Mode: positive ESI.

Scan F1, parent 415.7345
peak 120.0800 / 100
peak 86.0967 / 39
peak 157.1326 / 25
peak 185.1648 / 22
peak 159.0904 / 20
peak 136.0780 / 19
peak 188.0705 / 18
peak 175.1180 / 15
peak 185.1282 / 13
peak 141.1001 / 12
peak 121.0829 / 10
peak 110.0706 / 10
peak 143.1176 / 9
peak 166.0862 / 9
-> By mass alone: 159.0904 C10H11N2+, 157.1326 C8H17N2O+, 143.1176 C7H15N2O+, 110.0706 C5H8N3+, 86.0967 C5H12N+. No formula scored well. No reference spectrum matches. Observed at 3.5 min.

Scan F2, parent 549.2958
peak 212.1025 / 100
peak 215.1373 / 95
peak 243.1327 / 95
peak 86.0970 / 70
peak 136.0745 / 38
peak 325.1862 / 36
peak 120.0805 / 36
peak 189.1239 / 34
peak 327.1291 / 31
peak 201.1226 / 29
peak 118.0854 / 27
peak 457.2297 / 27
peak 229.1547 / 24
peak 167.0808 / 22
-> By mass alone: 167.0808 C8H11N2O2+, 118.0854 C5H12NO2+. No formula scored well. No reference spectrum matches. Observed at 3.5 min.

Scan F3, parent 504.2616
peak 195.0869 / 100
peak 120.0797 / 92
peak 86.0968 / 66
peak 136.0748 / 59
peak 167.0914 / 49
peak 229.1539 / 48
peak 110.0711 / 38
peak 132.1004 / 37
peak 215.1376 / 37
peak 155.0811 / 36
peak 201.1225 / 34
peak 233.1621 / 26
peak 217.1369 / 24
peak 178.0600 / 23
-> By mass alone: 136.0748 C8H10NO+. No formula scored well. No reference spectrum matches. Observed at 3.5 min.

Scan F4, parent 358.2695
peak 86.0965 / 100 "C5H12N+"
peak 199.1795 / 49 "C11H23N2O+"
peak 245.1847 / 11 "C12H25N2O3+"
peak 227.1749 / 6 "C12H23N2O2+"
peak 200.1838 / 5
peak 87.0996 / 5
peak 110.0702 / 5 "C5H8N3+"
peak 116.0684 / 5
peak 132.1004 / 4 "C6H14NO2+"
peak 120.0800 / 3
peak 130.0646 / 3
peak 130.0844 / 3
peak 70.0657 / 2
peak 159.0897 / 2
-> C18H36N3O4+; most likely C18H35N3O4 as [M+H]+. No structure assigned. Observed at 3.5 min.
Possible structures for C18H35N3O4 [M+H]+ (probability): 0.15 Leu-leu-leu, CC(C)CC(N)C(=O)NC(CC(C)C)C(=O)NC(CC(C)C)C(=O)O; 0.04 Ile-Ile-Ile, CCC(C)C(N)C(=O)NC(C(=O)NC(C(=O)O)C(C)CC)C(C)CC; 0.81 not listed

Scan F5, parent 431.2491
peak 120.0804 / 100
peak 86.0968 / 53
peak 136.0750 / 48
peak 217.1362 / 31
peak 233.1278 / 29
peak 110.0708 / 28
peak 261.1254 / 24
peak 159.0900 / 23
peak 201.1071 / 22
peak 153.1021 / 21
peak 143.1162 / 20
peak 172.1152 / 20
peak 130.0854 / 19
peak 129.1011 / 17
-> By mass alone: 159.0900 C10H11N2+, 153.1021 C8H13N2O+, 136.0750 C8H10NO+, 130.0854 C6H12NO2+. No formula scored well. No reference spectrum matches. Observed at 3.5 min.

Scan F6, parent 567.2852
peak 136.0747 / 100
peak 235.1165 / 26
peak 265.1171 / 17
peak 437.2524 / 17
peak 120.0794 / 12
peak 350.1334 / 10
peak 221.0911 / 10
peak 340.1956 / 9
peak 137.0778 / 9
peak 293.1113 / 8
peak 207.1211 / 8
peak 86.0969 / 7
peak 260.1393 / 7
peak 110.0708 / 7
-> No formula scored well. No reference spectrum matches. Observed at 3.5 min.

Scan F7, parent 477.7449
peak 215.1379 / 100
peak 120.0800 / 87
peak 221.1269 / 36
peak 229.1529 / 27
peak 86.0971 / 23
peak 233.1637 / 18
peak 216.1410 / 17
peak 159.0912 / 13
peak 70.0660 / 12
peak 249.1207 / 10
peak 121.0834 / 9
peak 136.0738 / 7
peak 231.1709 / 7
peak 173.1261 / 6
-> By mass alone: 159.0912 C10H11N2+. No formula scored well. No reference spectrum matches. Observed at 3.5 min.

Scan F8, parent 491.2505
peak 229.1542 / 100 "C11H21N2O3+"
peak 120.0801 / 85
peak 235.1065 / 43 "C12H15N2O3+"
peak 233.1617 / 20
peak 86.0963 / 18 "C5H12N+"
peak 230.1574 / 13
peak 200.1365 / 12
peak 175.0855 / 10 "C10H11N2O+"
peak 187.1055 / 9
peak 261.1586 / 9 "C15H21N2O2+"
peak 247.0743 / 9 "C17H11O2+"
peak 70.0663 / 8
peak 263.1027 / 8
peak 215.1357 / 7
-> Tentative composition C24H35N4O7+. Observed at 3.6 min.

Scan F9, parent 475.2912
peak 215.1375 / 100 "C10H19N2O3+"
peak 86.0968 / 98 "C5H12N+"
peak 120.0795 / 91
peak 229.1543 / 74 "C11H21N2O3+"
peak 201.1200 / 62
peak 200.1383 / 47 "C9H18N3O2+"
peak 221.1262 / 31 "C12H17N2O2+"
peak 159.0905 / 30 "C10H11N2+"
peak 228.1348 / 28
peak 245.1846 / 27 "C12H25N2O3+"
peak 229.1103 / 26
peak 153.1001 / 24
peak 217.1346 / 23
peak 136.0758 / 22 "C8H10NO+"
-> Tentative composition C25H39N4O5+. Observed at 3.6 min.

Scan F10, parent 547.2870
peak 187.1066 / 100 "C8H15N2O3+"
peak 120.0803 / 94
peak 215.1374 / 63 "C10H19N2O3+"
peak 217.1339 / 46
peak 86.0966 / 45 "C5H12N+"
peak 136.0762 / 43
peak 255.1116 / 37 "C15H15N2O2+"
peak 245.1274 / 36 "C14H17N2O2+"
peak 300.1386 / 34
peak 219.1466 / 32 "C11H17N5+•"
peak 342.1464 / 31 "C23H20NO2+"
peak 70.0654 / 28 "C4H8N+"
peak 359.1717 / 28 "C23H23N2O2+"
peak 325.1198 / 25
-> Tentative composition C26H39N6O7+. Observed at 3.6 min.

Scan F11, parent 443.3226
peak 199.1792 / 100 "C11H23N2O+"
peak 86.0965 / 84 "C5H12N+"
peak 185.1636 / 62 "C10H21N2O+"
peak 227.1740 / 52 "C12H23N2O2+"
peak 136.0753 / 49 "C8H10NO+"
peak 120.0802 / 48
peak 159.0903 / 30 "C10H11N2+"
peak 217.1527 / 30 "C10H21N2O3+"
peak 213.1595 / 28 "C11H21N2O2+"
peak 183.1498 / 20
peak 231.1686 / 19 "C11H23N2O3+"
peak 173.1272 / 16 "C8H17N2O2+"
peak 200.1831 / 15
peak 72.0828 / 15
-> C22H43N4O5+; most likely C22H42N4O5 as [M+H]+. No structure assigned. Observed at 3.6 min.

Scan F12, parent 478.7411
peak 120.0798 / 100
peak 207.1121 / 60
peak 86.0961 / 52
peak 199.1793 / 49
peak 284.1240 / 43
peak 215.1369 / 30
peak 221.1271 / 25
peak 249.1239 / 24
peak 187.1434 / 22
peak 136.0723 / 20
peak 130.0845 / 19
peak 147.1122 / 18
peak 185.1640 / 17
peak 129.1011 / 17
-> By mass alone: 147.1122 C6H15N2O2+, 86.0961 C5H12N+. No formula scored well. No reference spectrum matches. Observed at 3.6 min.

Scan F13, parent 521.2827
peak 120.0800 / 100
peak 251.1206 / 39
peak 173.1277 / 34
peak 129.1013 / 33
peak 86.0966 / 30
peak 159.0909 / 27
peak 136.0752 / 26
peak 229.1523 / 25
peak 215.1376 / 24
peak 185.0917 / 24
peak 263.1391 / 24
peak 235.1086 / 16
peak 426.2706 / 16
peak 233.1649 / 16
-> By mass alone: 173.1277 C8H17N2O2+, 159.0909 C10H11N2+, 136.0752 C8H10NO+, 86.0966 C5H12N+. No formula scored well. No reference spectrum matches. Observed at 3.6 min.

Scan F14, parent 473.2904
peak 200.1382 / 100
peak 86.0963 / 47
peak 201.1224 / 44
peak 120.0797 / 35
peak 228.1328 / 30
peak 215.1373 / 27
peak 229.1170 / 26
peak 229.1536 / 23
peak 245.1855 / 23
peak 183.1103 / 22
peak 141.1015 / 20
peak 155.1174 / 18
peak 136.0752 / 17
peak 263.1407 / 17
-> By mass alone: 155.1174 C8H15N2O+, 141.1015 C7H13N2O+, 136.0752 C8H10NO+, 86.0963 C5H12N+. No formula scored well. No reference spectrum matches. Observed at 3.6 min.

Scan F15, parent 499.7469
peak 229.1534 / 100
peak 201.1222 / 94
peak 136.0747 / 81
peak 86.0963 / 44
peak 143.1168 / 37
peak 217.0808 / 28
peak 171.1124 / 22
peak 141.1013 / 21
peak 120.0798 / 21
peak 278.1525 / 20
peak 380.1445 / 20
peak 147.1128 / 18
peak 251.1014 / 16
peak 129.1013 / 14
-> By mass alone: 141.1013 C7H13N2O+, 86.0963 C5H12N+. No formula scored well. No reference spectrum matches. Observed at 3.6 min.

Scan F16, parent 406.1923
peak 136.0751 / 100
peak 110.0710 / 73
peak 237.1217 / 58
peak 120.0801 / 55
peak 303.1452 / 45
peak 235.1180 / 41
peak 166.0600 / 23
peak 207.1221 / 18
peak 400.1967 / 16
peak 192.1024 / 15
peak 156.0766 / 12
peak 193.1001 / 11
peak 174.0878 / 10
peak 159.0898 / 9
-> By mass alone: 136.0751 C8H10NO+. No formula scored well. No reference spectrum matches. Observed at 3.6 min.

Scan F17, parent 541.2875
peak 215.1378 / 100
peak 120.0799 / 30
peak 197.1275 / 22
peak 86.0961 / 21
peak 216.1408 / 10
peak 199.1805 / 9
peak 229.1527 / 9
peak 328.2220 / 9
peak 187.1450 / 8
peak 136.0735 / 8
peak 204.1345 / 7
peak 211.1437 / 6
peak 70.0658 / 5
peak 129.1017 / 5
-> By mass alone: 129.1017 C6H13N2O+, 86.0961 C5H12N+. Candidate ion formulas, none certain: C28H42N2NaO7+ (83% of fragment height). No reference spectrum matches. Observed at 3.7 min.

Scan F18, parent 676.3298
peak 433.2449 / 100
peak 217.1336 / 73
peak 244.0909 / 53 "C9H14N3O5+"
peak 245.1280 / 41
peak 552.2293 / 37
peak 302.1489 / 28
peak 434.2491 / 23
peak 336.1922 / 18
peak 553.2345 / 17
peak 226.0803 / 15 "C9H12N3O4+"
peak 534.2198 / 15
peak 676.3297 / 13 "precursor"
peak 341.1475 / 12 "C19H21N2O4+"
peak 120.0823 / 11
-> C34H47N5NaO8+; most likely C34H47N5O8 as [M+Na]+. No structure assigned. This ion alone may not settle the call. Observed at 3.7 min.

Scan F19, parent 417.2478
peak 159.0906 / 100 "C10H11N2+"
peak 258.1592 / 43 "C15H20N3O+"
peak 170.0594 / 40 "C11H8NO+"
peak 187.0853 / 33 "C11H11N2O+"
peak 130.0635 / 27 "C9H8N+"
peak 186.1266 / 25 "C13H16N+"
peak 241.1322 / 24 "C15H17N2O+"
peak 132.0802 / 20 "C9H10N+"
peak 213.1384 / 18 "C14H17N2+"
peak 144.0799 / 16 "C10H10N+"
peak 160.0938 / 10
peak 120.0797 / 8
peak 143.1161 / 7 "C7H15N2O+"
peak 272.1765 / 7
-> [M+H]+ of C22H32N4O4; a weak lead is CC(C)CC(NC(=O)C(NC(=O)C(N)Cc1c[nH]c2ccccc12)C(C)C)C(=O)O or something close to it. Observed at 3.7 min.
Possible structures for C22H32N4O4 [M+H]+ (probability): 0.24 CC(C)CC(NC(=O)C(NC(=O)C(N)Cc1c[nH]c2ccccc12)C(C)C)C(=O)O; 0.07 CCC(C)C(NC(=O)C(NC(=O)C(N)Cc1c[nH]c2ccccc12)C(C)C)C(=O)O; 0.69 not listed

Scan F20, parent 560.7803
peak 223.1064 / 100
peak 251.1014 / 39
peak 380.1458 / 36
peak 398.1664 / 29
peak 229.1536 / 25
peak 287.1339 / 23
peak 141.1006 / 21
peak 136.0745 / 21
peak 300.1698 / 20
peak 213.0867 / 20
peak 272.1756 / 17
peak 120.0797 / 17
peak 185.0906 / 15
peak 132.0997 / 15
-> No formula scored well. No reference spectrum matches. Observed at 3.7 min.

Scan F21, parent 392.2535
peak 120.0801 / 100
peak 233.1637 / 33 "C14H21N2O+"
peak 86.0966 / 26 "C5H12N+"
peak 121.0830 / 8
peak 245.1860 / 4
peak 234.1671 / 4
peak 279.1711 / 2
-> [M+H]+ of C21H33N3O4; a weak lead is Phe-Leu-Ile, CCC(C)C(NC(=O)C(CC(C)C)NC(=O)C(N)Cc1ccccc1)C(=O)O or something close to it. Class: Polypeptides. Observed at 3.7 min.

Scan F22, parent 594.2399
peak 478.2618 / 100
peak 335.2366 / 90 "C24H31O+"
peak 460.2507 / 66
peak 479.2643 / 29
peak 208.0630 / 26 "C7H14NO4S+"
peak 353.2463 / 26 "C24H33O2+"
peak 336.2396 / 24
peak 461.2554 / 20
peak 126.0212 / 18 "C2H8NO3S+"
peak 227.1418 / 15 "C16H19O+"
peak 317.2263 / 14
peak 253.1579 / 11 "C18H21O+"
peak 480.2640 / 9
peak 352.1567 / 8
-> C26H44NO10S2+; most likely C26H43NO10S2 as [M+H]+. No structure assigned. Class: Steroids and steroid derivatives. Observed at 3.8 min.
Possible structures for C26H43NO10S2 [M+H]+ (probability): 0.04 CC(CCC(=O)NCCS(=O)(=O)O)C1CCC2C3C(=O)CC4CC(OS(=O)(=O)O)CCC4(C)C3CC(O)C12C (in silico); 0.03 CC(CCC(=O)NCCS(=O)(=O)O)C1CCC2C3C(OS(=O)(=O)O)CC4CC(=O)CCC4(C)C3CC(O)C12C (in silico); 0.03 CC(CCC(=O)NCCS(=O)(=O)O)C1CCC2C3C(O)CC4CC(=O)CCC4(C)C3CC(OS(=O)(=O)O)C12C (in silico); 0.90 not listed

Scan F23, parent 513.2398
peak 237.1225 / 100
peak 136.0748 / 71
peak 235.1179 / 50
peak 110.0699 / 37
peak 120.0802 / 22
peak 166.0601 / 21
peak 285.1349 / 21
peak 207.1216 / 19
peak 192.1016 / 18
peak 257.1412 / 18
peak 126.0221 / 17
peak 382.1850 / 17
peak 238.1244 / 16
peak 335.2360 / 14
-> By mass alone: 136.0748 C8H10NO+, 110.0699 C5H8N3+. No formula scored well. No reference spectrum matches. Observed at 3.8 min.

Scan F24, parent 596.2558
peak 462.2672 / 100
peak 337.2524 / 49 "C21H37OS+"
peak 463.2706 / 30
peak 126.0212 / 16 "C2H8NO3S+"
peak 319.2411 / 16 "C24H31+"
peak 338.2556 / 13
peak 208.0627 / 13 "C7H14NO4S+"
peak 227.1424 / 13 "C16H19O+"
peak 464.2684 / 8
peak 480.2777 / 7
peak 213.1628 / 6 "C16H21+"
peak 199.1472 / 6 "C15H19+"
peak 209.1316 / 6 "C16H17+"
peak 227.1780 / 5 "C17H23+"
-> [M+H]+ of C26H45NO10S2; a weak lead is 3-Sulfocholyltaurine, CC(CCC(=O)NCCS(=O)(=O)O)C1CCC2C3C(O)CC4CC(OS(=O)(=O)O)CCC4(C)C3CC(O)C12C or something close to it. Observed at 3.8 min.
Possible structures for C26H45NO10S2 [M+H]+ (probability): 0.40 3-Sulfocholyltaurine, CC(CCC(=O)NCCS(=O)(=O)O)C1CCC2C3C(O)CC4CC(OS(=O)(=O)O)CCC4(C)C3CC(O)C12C; 0.13 CC(CCC(=O)NCCS(=O)(=O)O)C1CCC2C3C(OS(=O)(=O)O)CC4CC(O)CCC4(C)C3CC(O)C12C; 0.06 CC(CCC(=O)NCCS(=O)(=O)O)C1CCC2C3C(OS(=O)(=O)O)C(O)C4CC(O)CCC4(C)C3CCC12C; 0.41 not listed

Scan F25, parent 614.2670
peak 462.2669 / 100
peak 536.2343 / 35
peak 463.2701 / 29
peak 337.2516 / 25 "C24H33O+"
peak 520.2703 / 24 "C24H42NO11+ (C2H6S2 lost)"
peak 484.2503 / 23
peak 502.2581 / 23
peak 148.0039 / 18
peak 395.2550 / 15
peak 500.2124 / 13
peak 480.2777 / 12
peak 537.2391 / 11
peak 518.2198 / 9 "C24H40NO7S2+ (C2H8O4 lost)"
peak 319.2445 / 9
-> Tentative composition C26H48NO11S2+. This ion alone may not settle the call. Observed at 3.9 min.

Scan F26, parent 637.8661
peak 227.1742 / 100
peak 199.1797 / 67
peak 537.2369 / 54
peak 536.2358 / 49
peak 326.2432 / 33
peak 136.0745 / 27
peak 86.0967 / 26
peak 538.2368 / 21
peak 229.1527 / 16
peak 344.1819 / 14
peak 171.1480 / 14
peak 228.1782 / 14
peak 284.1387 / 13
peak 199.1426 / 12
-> By mass alone: 86.0967 C5H12N+. No formula scored well. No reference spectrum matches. Observed at 3.9 min.

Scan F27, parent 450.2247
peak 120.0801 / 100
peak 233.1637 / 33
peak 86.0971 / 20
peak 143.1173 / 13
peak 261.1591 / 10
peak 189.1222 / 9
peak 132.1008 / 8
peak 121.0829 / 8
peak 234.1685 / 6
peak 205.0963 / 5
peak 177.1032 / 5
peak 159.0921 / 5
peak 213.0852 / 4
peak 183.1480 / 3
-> By mass alone: 143.1173 C7H15N2O+. No formula scored well. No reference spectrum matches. Observed at 3.9 min.

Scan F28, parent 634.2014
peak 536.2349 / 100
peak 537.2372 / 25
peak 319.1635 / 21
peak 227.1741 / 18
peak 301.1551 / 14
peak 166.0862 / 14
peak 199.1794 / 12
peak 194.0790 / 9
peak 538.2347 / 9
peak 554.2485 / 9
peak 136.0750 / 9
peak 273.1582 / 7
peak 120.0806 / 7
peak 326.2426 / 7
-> By mass alone: 136.0750 C8H10NO+. No formula scored well. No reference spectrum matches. Observed at 3.9 min.

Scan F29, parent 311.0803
peak 156.0757 / 100 "C6H10N3O2+ (piece *Nc1cc(OC)nc(OC)n1)"
peak 156.0101 / 34 "C6H6NO2S+ (piece *S(=O)(=O)c1ccc(N)cc1)"
peak 108.0435 / 31 "C6H6NO+"
peak 311.0794 / 15 "precursor"
peak 92.0495 / 14 "C6H6N+ (piece *c1ccc(N)cc1)"
peak 154.0596 / 13 "C6H8N3O2+ (piece *Nc1cc(OC)nc(OC)n1)"
peak 245.1005 / 13
peak 218.0213 / 10 "C6H8N3O4S+ (piece *S(=O)(=O)Nc1cc(OC)nc(OC)n1)"
peak 155.0676 / 8
peak 173.0581 / 7
peak 230.0788 / 6
peak 141.0519 / 6
peak 157.0789 / 6
peak 157.0474 / 5
-> Likely Sulfadimethoxine, COc1cc(NS(=O)(=O)c2ccc(N)cc2)nc(OC)n1 (C12H14N4O4S, [M+H]+). Class: Benzene and substituted derivatives. Observed at 3.9 min.
Possible structures for C12H14N4O4S [M+H]+ (probability): 0.78 Sulfadimethoxine, COc1cc(NS(=O)(=O)c2ccc(N)cc2)nc(OC)n1; 0.09 sulphamoprine, COc1cc(OC)nc(NS(=O)(=O)c2ccc(N)cc2)n1; 0.05 Sulfadoxine, COc1ncnc(NS(=O)(=O)c2ccc(N)cc2)c1OC; 0.08 not listed

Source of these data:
Organism: Mus musculus
Instrument: impact
Preparation in this study: C18 reversed-phase UHPLC, Bruker Maxis Impact QTOF, positive polarity data-dependent MS/MS; 5 µL injection; samples in 96-well plates.
Sample: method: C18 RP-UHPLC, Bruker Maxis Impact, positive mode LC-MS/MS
